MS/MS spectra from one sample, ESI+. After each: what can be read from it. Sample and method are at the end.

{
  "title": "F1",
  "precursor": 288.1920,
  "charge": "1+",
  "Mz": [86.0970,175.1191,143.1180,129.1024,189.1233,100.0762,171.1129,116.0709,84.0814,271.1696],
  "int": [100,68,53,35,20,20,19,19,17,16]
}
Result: Tentative composition C13H26N3O4+. Estimated probability 0.54. Retention 0.3 min.
Ranked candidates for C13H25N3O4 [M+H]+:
  Gly-Ile-Val, CCC(C)C(NC(=O)CN)C(=O)NC(C(=O)O)C(C)C 0.23
  Gly-Leu-Val, CC(C)CC(NC(=O)CN)C(=O)NC(C(=O)O)C(C)C 0.06
  something else 0.71
Peaks:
  189.1233 C8H17N2O3+ (C5H9NO lost)
  171.1129 C8H15N2O2+ (C5H11NO2 lost)
  143.1180 C7H15N2O+ (C6H11NO3 lost)
  129.1024 C6H13N2O+ (C7H13NO3 lost)
  116.0709 C5H10NO2+ (C8H16N2O2 lost)
  100.0762 C5H10NO+ (C8H16N2O3 lost)
  86.0970 C5H12N+
  84.0814 C5H10N+

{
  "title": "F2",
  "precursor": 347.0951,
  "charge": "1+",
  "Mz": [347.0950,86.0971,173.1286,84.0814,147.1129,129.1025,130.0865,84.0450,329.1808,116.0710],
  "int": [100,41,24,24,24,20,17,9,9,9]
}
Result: By mass alone: 130.0865 C6H12NO2+, 129.1025 C6H13N2O+, 116.0710 C5H10NO2+, 86.0971 C5H12N+, 84.0814 C5H10N+, 84.0450 C4H6NO+. Commonly read as 86.0971 (leucine or isoleucine immonium), 84.0814 (lysine or pipecolate immonium), 84.0450 (glutamate or glutamine fragment), though other structures fit. No formula scored well. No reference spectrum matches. Retention 0.3 min.

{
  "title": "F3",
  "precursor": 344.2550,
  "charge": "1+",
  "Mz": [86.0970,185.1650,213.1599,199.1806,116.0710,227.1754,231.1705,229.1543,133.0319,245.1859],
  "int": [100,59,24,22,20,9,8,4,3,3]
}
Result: [M+H]+ of C17H33N3O4; a weak lead is Val-Leu-Ile, CCC(C)C(NC(=O)C(CC(C)C)NC(=O)C(N)C(C)C)C(=O)O or something close to it. Class: Polypeptides. Estimated probability 0.51. Retention 0.4 min.
Peaks:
  231.1705 C11H23N2O3+ (C6H11NO lost)
  227.1754 C12H23N2O2+ (C5H11NO2 lost)
  213.1599 C11H21N2O2+ (C6H13NO2 lost)
  199.1806 C11H23N2O+ (C6H11NO3 lost)
  185.1650 C10H21N2O+ (C7H13NO3 lost)
  116.0710 C5H10NO2+
  86.0970 C5H12N+

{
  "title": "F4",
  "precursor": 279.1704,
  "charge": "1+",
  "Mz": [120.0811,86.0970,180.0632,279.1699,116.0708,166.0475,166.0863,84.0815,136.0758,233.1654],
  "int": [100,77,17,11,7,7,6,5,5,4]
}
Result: [M+H]+ of C15H22N2O3; a weak lead is H-Phe-Leu-OH, CC(C)CC(NC(=O)C(N)Cc1ccccc1)C(=O)O or something close to it. Class: Carboxylic acids and derivatives. Estimated probability 0.52. Retention 0.4 min.
Peaks:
  279.1699 precursor
  166.0863 C9H12NO2+ (C6H11NO lost)
  136.0758 C8H10NO+ (C7H13NO2 lost)
  120.0811 C8H10N+ (C7H13NO3 lost)
  116.0708 C5H10NO2+ (C10H13NO lost)
  86.0970 C5H12N+ (C10H11NO3 lost)
  84.0815 C5H10N+ (C10H13NO3 lost)

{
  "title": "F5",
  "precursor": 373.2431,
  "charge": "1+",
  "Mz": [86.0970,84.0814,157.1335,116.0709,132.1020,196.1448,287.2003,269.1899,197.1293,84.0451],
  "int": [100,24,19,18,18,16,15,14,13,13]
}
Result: Ion C17H33N4O5+, likely [M+H]+ of C17H32N4O5; structure open. Class: Polypeptides. Estimated probability 0.89. Retention 0.4 min.
Peaks:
  197.1293 C10H17N2O2+ (C7H16N2O3 lost)
  196.1448 C10H18N3O+ (C7H15NO4 lost)
  157.1335 C8H17N2O+
  132.1020 C6H14NO2+
  116.0709 C5H10NO2+
  86.0970 C5H12N+
  84.0814 C5H10N+
  84.0451 C4H6NO+

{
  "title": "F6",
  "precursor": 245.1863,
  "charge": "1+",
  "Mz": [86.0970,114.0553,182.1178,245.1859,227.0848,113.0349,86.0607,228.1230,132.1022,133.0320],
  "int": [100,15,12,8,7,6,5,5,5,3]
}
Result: Likely Leucylleucine, CC(C)CC(N)C(=O)NC(CC(C)C)C(=O)O or a close isomer (C12H24N2O3, [M+H]+). Class: Carboxylic acids and derivatives. Estimated probability 0.71. Retention 0.4 min.
Ranked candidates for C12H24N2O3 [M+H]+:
  Leucylleucine, CC(C)CC(N)C(=O)NC(CC(C)C)C(=O)O 0.10
  Isoleucylisoleucine, CCC(C)C(N)C(=O)NC(C(=O)O)C(C)CC 0.05
  H-Leu-Ile-OH, CCC(C)C(NC(=O)C(N)CC(C)C)C(=O)O 0.04
  something else 0.81
Peaks:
  245.1859 precursor
  182.1178 C10H16NO2+ (C2H9NO lost)
  132.1022 C6H14NO2+ (C6H11NO lost)
  114.0553 C5H8NO2+ (C7H17NO lost)
  113.0349 C4H5N2O2+ (C8H20O lost)
  86.0970 C5H12N+ (C7H13NO3 lost)
  86.0607 C4H8NO+ (C8H17NO2 lost)

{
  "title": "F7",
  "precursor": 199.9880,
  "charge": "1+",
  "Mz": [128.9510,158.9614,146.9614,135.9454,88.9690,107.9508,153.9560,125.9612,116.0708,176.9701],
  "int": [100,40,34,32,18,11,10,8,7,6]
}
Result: Likely inorganic or metal-containing ion. Estimated probability 0.80. Retention 0.7 min.

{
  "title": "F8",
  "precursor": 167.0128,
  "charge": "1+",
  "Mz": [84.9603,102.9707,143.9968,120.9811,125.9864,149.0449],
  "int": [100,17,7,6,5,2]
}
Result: Likely inorganic or metal-containing ion. Estimated probability 0.80. Retention 1.0 min.

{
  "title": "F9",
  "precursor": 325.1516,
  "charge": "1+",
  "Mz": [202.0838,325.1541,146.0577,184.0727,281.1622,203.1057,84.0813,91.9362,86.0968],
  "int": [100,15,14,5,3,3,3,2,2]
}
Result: Ion C17H22N2NaO3+, likely [M+Na]+ of C17H22N2O3; structure open. Estimated probability 0.73. Retention 4.1 min.
Peaks:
  325.1541 precursor
  202.0838 C10H13NNaO2+ (C7H9NO lost)
  184.0727 C10H11NNaO+ (C7H11NO2 lost)
  146.0577 C7H9NNaO+ (C10H13NO2 lost)

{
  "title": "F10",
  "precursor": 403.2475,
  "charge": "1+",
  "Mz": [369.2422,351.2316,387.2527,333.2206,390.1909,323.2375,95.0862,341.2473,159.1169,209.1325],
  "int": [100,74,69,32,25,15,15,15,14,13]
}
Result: Ion formula C24H35O5+; adduct and structure open. Retention 4.4 min.

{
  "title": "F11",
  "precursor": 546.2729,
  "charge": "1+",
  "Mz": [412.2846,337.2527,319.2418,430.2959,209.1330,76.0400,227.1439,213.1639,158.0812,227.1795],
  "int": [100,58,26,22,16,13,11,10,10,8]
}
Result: Ion formula C26H44NO9S+; adduct and structure open. Class: Steroids and steroid derivatives. Estimated probability 0.98. Retention 4.9 min.
Peaks:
  337.2527 C24H33O+
  319.2418 C24H31+
  227.1795 C17H23+
  227.1439 C16H19O+
  213.1639 C16H21+
  209.1330 C16H17+
  158.0812 C7H12NO3+
  76.0400 C2H6NO2+

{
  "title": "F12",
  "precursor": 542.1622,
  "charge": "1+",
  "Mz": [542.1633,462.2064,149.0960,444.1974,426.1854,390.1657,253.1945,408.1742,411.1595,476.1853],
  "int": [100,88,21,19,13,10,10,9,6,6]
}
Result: Neutral losses: SO3 to 462.2064. By mass alone: 149.0960 C10H13O+. No formula scored well. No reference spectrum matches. Retention 5.2 min.

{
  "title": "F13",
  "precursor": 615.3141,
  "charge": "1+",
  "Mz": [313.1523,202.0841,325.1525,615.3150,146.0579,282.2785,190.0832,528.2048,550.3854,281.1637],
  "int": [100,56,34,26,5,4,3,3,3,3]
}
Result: Likely Urobilinogen, CCC1=C(C)C(Cc2[nH]c(Cc3[nH]c(CC4NC(=O)C(C)=C4CC)c(C)c3CCC(=O)O)c(CCC(=O)O)c2C)NC1=O (C33H44N4O6, [M+Na]+). Class: Tetrapyrroles and derivatives. Estimated probability 0.73. Retention 5.3 min.
Ranked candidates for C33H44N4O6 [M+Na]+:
  Urobilinogen, CCC1=C(C)C(Cc2[nH]c(Cc3[nH]c(CC4NC(=O)C(C)=C4CC)c(C)c3CCC(=O)O)c(CCC(=O)O)c2C)NC1=O 0.73
  CCC1=C(C)C(Cc2[nH]c(Cc3[nH]c(CC4NC(=O)C(CC)=C4C)c(C)c3CCC(=O)O)c(CCC(=O)O)c2C)NC1=O 0.08
  something else 0.19
Peaks:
  615.3150 precursor
  325.1525 C17H22N2NaO3+
  313.1523 C16H22N2NaO3+
  202.0841 C10H13NNaO2+
  146.0579 C7H9NNaO+

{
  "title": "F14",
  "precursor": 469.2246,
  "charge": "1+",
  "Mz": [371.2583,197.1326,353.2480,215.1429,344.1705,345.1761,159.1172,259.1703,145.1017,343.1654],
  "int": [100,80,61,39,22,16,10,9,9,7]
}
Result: Tentative composition C24H37O7S+. Class: Steroids and steroid derivatives. Estimated probability 0.89. Retention 5.3 min.
Peaks:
  371.2583 C24H35O3+ (H2O4S lost)
  259.1703 C17H23O2+
  215.1429 C15H19O+
  197.1326 C15H17+
  159.1172 C12H15+
  145.1017 C11H13+

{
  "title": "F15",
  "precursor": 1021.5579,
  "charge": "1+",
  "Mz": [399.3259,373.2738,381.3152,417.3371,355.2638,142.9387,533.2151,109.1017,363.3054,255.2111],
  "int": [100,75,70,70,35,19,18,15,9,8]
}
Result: Tentative composition C50H85O21+. Class: Steroids and steroid derivatives. Estimated probability 0.79. Retention 5.3 min.
Peaks:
  417.3371 C27H45O3+
  399.3259 C27H43O2+
  381.3152 C27H41O+
  373.2738 C24H37O3+
  363.3054 C27H39+
  355.2638 C24H35O2+
  255.2111 C19H27+
  109.1017 C8H13+

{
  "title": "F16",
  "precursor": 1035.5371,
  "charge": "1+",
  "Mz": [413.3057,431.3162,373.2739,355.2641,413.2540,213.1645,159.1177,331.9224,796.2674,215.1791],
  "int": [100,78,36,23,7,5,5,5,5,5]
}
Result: Ion C50H83O22+, likely [M+H]+ of C50H82O22; structure open. Class: Steroids and steroid derivatives. Estimated probability 0.70. Retention 5.4 min.
Peaks:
  431.3162 C27H43O4+
  413.3057 C27H41O3+
  413.2540 C22H37O7+
  373.2739 C24H37O3+
  355.2641 C24H35O2+
  215.1791 C16H23+
  213.1645 C16H21+
  159.1177 C12H15+

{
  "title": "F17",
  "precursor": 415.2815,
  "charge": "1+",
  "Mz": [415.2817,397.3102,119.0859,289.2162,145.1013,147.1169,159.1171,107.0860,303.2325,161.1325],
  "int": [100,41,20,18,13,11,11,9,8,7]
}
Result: Ion formula C24H40NaO4+; adduct and structure open. Class: Steroids and steroid derivatives. Estimated probability 1.00. Retention 5.7 min.
Peaks:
  415.2817 precursor
  303.2325 C20H31O2+ (C4H9NaO2 lost)
  289.2162 C19H29O2+ (C5H11NaO2 lost)
  161.1325 C12H17+
  159.1171 C12H15+
  147.1169 C11H15+
  145.1013 C11H13+
  119.0859 C9H11+
  107.0860 C8H11+

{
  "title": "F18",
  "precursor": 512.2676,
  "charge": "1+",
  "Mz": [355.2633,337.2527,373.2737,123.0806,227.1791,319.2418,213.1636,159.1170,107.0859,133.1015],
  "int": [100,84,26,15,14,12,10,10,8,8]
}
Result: Candidate ion formulas, none certain: C26H42NO7S+ 0.80; C26H44NO5P2+ 0.17. Assuming C26H42NO7S+: fragments: 373.2737 C24H37O3+, 355.2633 C24H35O2+, 337.2527 C24H33O+, 319.2418 C24H31+, 227.1791 C17H23+, 213.1636 C16H21+, 159.1170 C12H15+, 133.1015 C10H13+, 123.0806 C8H11O+, 107.0859 C8H11+. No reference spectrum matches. Retention 5.8 min.

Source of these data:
Organism: Mus musculus
Instrument: Q Exactive
Extract: methanol-water (4:1)
Method: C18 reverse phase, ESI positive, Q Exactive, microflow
Treatment: iron-deficient diet
Material: feces
Time: day 68
Health: healthy
Data set: 09182020 Mouse diet study microflow
Keywords: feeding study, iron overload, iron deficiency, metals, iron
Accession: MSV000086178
